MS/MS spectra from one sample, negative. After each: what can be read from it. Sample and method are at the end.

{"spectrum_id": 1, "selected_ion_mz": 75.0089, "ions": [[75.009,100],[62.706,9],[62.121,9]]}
Composition C2H3O3-; not identified further. This scan alone may not settle the call. Elutes at 17.3 min. Collision energy 53.

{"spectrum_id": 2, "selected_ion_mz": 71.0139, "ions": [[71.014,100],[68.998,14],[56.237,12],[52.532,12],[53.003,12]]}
C3H3O2-; most likely C3H4O2 as [M-H]-. No structure assigned. Elutes at 17.3 min. Collision energy 53.

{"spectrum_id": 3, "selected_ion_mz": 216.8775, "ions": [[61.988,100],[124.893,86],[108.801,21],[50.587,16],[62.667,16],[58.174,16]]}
Reads as inorganic or metal-containing ion. Elutes at 17.4 min. Collision energy 53.

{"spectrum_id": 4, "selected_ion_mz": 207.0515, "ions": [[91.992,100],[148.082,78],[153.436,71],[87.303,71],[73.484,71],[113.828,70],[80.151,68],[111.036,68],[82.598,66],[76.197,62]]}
Tentative composition C7H11O7-. This scan alone may not settle the call. Some main peaks are unassigned, so the spectrum may be mixed. Elutes at 17.4 min. Collision energy 53.

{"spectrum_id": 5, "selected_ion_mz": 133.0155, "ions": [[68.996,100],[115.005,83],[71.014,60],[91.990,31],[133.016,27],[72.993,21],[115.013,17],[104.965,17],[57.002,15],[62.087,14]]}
Tentative composition C5HN4O-. This scan alone may not settle the call. Some main peaks are unassigned, so the spectrum may be mixed. Elutes at 17.5 min. Collision energy 53.

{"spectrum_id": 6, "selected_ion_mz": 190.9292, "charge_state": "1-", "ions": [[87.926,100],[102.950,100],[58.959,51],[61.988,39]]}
Reads as inorganic or metal-containing ion. Elutes at 17.5 min. Collision energy 53.

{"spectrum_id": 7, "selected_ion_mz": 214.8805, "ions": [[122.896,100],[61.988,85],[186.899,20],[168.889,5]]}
Reads as inorganic or metal-containing ion. Elutes at 17.5 min. Collision energy 53.

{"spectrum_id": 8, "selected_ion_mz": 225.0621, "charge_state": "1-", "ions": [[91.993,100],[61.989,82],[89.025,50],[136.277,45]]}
Tentative composition C7H13O8-. This ion alone may not settle the call. Some main peaks are unassigned, so the spectrum may be mixed. Elutes at 17.5 min. Collision energy 53.

{"spectrum_id": 9, "selected_ion_mz": 312.0950, "charge_state": "1-", "ions": [[134.048,100,"C5H4N5-"],[107.038,42,"C6H5NO-•"],[91.992,27],[161.028,18],[119.029,18],[61.988,16]]}
Tentative composition C11H14N5O6-. Elutes at 17.5 min. Collision energy 53.

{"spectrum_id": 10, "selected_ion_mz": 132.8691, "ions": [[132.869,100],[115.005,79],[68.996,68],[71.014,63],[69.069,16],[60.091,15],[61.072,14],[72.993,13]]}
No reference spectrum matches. Formula: undetermined. The spectrum may be mixed. Elutes at 17.5 min. Collision energy 53.

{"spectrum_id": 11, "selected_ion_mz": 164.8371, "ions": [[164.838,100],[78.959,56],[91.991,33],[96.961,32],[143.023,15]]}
Reads as inorganic or metal-containing ion. This scan alone may not settle the call. Elutes at 17.6 min. Collision energy 53.

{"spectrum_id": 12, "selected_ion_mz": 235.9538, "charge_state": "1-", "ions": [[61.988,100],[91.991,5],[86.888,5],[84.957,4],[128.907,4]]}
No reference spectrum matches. Candidate ion formulas, none certain: C5H3ClN3O4S- (66% of fragment height). Elutes at 17.6 min. Collision energy 53.

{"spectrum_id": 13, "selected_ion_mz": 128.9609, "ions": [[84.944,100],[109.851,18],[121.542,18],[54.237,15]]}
Reads as inorganic or metal-containing ion. This scan alone may not settle the call. The spectrum may be mixed. Elutes at 17.6 min. Collision energy 53.

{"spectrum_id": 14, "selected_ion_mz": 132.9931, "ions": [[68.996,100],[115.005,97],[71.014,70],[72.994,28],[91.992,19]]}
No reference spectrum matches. Formula: undetermined. Small ions: 71.014 C3H3O2-. The spectrum may be mixed. Elutes at 17.6 min. Collision energy 53.

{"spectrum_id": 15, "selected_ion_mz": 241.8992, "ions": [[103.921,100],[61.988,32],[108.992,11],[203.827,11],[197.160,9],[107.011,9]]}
Reads as inorganic or metal-containing ion. This scan alone may not settle the call. Elutes at 17.7 min. Collision energy 53.

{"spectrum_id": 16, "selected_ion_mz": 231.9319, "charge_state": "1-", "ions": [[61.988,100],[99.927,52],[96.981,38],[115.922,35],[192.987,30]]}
Reads as inorganic or metal-containing ion. Elutes at 17.7 min. Collision energy 53.

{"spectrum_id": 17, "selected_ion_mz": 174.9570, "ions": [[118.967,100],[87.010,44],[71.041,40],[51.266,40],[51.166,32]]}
Reads as inorganic or metal-containing ion. This scan alone may not settle the call. Elutes at 17.8 min. Collision energy 53.

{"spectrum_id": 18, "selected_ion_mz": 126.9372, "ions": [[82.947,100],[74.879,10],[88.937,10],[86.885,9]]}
Reads as inorganic or metal-containing ion. Elutes at 17.9 min. Collision energy 53.

{"spectrum_id": 19, "selected_ion_mz": 228.9944, "ions": [[68.996,100,"CF3-"],[112.987,28],[182.990,7,"C3HF6O2- (CH2O2 lost)"]]}
Tentative composition C4H3F6O4-. Elutes at 18.0 min. Collision energy 53.

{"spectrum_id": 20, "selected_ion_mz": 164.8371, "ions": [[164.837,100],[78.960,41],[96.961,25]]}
Reads as inorganic or metal-containing ion. This scan alone may not settle the call. Elutes at 18.0 min. Collision energy 53.

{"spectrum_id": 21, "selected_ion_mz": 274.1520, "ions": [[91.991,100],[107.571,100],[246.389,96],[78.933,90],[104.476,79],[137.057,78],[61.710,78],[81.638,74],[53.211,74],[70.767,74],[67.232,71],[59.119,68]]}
Tentative composition C10H20N5O4-. This scan alone may not settle the call. Some main peaks are unassigned, so the spectrum may be mixed. Elutes at 18.1 min. Collision energy 53.

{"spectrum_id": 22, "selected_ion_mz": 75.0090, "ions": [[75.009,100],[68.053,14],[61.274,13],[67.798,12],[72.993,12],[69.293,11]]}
Composition C2H3O3-; not identified further. May be an in-source fragment. Elutes at 18.2 min. Collision energy 53.

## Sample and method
Species: Mus musculus
Acquired on: Thermo Q Exactive Orbitrap
Study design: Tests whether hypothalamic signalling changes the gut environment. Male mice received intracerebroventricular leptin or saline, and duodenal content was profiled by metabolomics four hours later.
Treatment: intracerebroventricular leptin
Dose: 3 µg per mouse
Time: 4 h after injection
Material: duodenum intestinal content
This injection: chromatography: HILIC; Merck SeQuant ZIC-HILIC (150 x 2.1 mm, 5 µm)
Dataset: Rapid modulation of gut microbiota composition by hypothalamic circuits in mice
